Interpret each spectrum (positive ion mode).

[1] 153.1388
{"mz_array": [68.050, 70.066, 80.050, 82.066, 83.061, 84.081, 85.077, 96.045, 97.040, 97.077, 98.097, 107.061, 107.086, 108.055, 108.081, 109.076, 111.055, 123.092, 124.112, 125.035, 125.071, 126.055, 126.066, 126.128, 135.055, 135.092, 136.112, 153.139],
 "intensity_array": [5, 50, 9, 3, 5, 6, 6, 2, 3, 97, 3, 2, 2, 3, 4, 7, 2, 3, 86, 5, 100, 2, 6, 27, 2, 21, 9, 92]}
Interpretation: Composition C9H17N2+; not identified further. Confidence 0.98. Eluted at 63 s.
Peak assignments: m/z 68.050 C4H6N+ loss of C5H11N; m/z 70.066 C4H8N+ loss of C5H9N; m/z 80.050 C5H6N+ loss of C4H11N; m/z 83.061 C4H7N2+ loss of C5H10; m/z 84.081 C5H10N+ loss of C4H7N; m/z 85.077 C4H9N2+ loss of C5H8; m/z 97.077 C5H9N2+ loss of C4H8; m/z 109.076 C6H9N2+ loss of C3H8; m/z 124.112 C8H14N+ loss of CH3N; m/z 126.128 C8H16N+ loss of HCN; m/z 136.112 C9H14N+ loss of NH3; m/z 153.139 C9H17N2+ (precursor)

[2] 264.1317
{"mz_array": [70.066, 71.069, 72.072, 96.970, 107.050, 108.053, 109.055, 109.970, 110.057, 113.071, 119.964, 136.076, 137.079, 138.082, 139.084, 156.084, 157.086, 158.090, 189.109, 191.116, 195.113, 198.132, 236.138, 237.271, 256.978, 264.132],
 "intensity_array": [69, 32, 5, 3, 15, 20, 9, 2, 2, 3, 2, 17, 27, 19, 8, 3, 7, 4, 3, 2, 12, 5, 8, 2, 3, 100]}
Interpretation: Tentatively CC(C)CC1NC(=O)C(CCC(N)=O)NC1=O or a related isomer (C11H19N3O3, [M+Na]+). Another ion of the same compound would help confirm this. Confidence 0.58. Eluted at 64 s.
Peak assignments: m/z 70.066 C4H8N+; m/z 107.050 C7H7O+; m/z 108.053 C3H7N3Na+; m/z 136.076 C8H10NO+; m/z 157.086 C8H13O3+; m/z 158.090 C4H13N3NaO2+; m/z 195.113 C10H15N2O2+ loss of CH4NNaO; m/z 236.138 C10H19N3NaO2+ loss of CO; m/z 264.132 C11H19N3NaO3+ (precursor)

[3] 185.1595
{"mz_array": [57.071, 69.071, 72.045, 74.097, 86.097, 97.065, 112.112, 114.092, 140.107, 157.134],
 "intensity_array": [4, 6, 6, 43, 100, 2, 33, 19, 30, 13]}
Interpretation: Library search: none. Formula: undetermined. Eluted at 64 s.

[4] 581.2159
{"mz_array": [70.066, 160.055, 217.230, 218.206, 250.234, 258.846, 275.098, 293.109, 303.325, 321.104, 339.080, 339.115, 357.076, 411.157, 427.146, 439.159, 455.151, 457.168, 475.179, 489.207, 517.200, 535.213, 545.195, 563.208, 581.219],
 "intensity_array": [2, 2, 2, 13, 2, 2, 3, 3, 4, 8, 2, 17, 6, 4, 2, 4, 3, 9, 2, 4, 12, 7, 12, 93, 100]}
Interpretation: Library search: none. Formula: undetermined. Precursor loses 2 H2O to 545.195, CH2O2 + H2O to 517.200. Eluted at 67 s.

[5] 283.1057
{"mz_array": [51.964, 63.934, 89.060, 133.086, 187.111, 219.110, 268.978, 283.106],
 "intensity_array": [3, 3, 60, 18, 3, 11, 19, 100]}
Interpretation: Tentatively cyclo(tyrosyl-prolyl), O=C1NC(Cc2ccc(O)cc2)C(=O)N2CCCC12 or a related isomer (C14H16N2O3, [M+Na]+). Confidence 0.67. Eluted at 64 s.
Peak assignments: m/z 187.111 C13H15O+ loss of CHN2NaO2; m/z 283.106 C14H16N2NaO3+ (precursor)
Possible structures for C14H16N2O3 [M+Na]+ (probability): cyclo(tyrosyl-prolyl), O=C1NC(Cc2ccc(O)cc2)C(=O)N2CCCC12 (0.67); not listed (0.33)

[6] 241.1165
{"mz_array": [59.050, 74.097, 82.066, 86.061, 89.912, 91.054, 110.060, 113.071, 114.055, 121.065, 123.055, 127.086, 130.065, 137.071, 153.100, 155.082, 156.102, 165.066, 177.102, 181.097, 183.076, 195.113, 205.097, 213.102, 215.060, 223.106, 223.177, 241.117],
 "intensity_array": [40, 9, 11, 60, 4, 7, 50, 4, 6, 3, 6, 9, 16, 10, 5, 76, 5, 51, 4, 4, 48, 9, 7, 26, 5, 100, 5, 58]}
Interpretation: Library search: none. Tentative formulas, best first: C9H18N2NaO4+ 0.13. Precursor loses H2O to 223.106. Low-mass fragments fit 155.082 C7H11N2O2+, 114.055 C5H8NO2+, 86.061 C4H8NO+, 82.066 C5H8N+, 74.097 C4H12N+. Eluted at 60 s.

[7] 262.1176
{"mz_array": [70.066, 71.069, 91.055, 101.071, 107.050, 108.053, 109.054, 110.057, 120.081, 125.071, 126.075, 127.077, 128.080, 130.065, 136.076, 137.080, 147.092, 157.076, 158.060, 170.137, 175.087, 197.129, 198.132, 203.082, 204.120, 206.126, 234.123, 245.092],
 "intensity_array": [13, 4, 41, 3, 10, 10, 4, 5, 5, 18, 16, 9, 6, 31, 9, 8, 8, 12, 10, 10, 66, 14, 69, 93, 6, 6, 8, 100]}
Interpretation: C13H16N3O3+; most likely C13H15N3O3 as [M+H]+. No structure assigned. Confidence 0.72. Eluted at 61 s.
Peak assignments: m/z 70.066 C4H8N+; m/z 91.055 C7H7+; m/z 107.050 C7H7O+; m/z 120.081 C8H10N+; m/z 125.071 C6H9N2O+; m/z 130.065 C9H8N+; m/z 136.076 C8H10NO+; m/z 147.092 C9H11N2+; m/z 157.076 C10H9N2+; m/z 158.060 C10H8NO+; m/z 175.087 C10H11N2O+ loss of C3H5NO2; m/z 203.082 C11H11N2O2+ loss of C2H5NO; m/z 245.092 C13H13N2O3+ loss of NH3

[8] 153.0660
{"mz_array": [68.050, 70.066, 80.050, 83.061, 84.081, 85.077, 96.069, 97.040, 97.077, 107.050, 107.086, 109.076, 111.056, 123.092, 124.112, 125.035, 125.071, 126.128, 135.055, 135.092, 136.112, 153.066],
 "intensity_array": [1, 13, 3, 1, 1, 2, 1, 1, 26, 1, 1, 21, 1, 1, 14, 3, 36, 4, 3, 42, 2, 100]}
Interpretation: Composition C7H9N2O2+; not identified further. Confidence 0.96. Eluted at 62 s.
Peak assignments: m/z 70.066 C4H8N+ loss of C3HNO2; m/z 80.050 C5H6N+ loss of C2H3NO2; m/z 97.077 C5H9N2+ loss of C2O2; m/z 109.076 C6H9N2+ loss of CO2; m/z 125.035 C5H5N2O2+ loss of C2H4; m/z 125.071 C6H9N2O+ loss of CO; m/z 135.055 C7H7N2O+ loss of H2O; m/z 153.066 C7H9N2O2+ (precursor)

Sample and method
Sample origin: Bacillus subtilis
Study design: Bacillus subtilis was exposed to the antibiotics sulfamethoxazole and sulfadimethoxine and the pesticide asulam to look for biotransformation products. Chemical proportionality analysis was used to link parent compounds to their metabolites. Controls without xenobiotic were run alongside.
Treatment: sulfadimethoxine
Project: ChemProp2-Xenobiotic Metabolism
